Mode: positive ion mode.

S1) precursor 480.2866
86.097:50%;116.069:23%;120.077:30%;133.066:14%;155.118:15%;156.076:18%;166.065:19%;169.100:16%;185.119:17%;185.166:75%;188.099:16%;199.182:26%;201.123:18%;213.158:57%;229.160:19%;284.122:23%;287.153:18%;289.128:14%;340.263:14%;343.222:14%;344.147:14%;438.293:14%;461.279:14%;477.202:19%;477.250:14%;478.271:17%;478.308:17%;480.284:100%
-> Low-mass fragments fit 169.100 C13H13+, 156.076 C6H10N3O2+, 155.118 C8H15N2O+. Formula: undetermined. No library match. RT = 2.8 min

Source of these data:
Sample origin: Mus musculus
Acquired on: maXis
Preparation in this study: Tissue and fecal extracts in solvent, with extraction solvent blanks, pooled QC and dilution series; LC-MS on a maXis QTOF.
Treatment: control with PIC
Material: feces
Dataset: CalTech murine model autism study
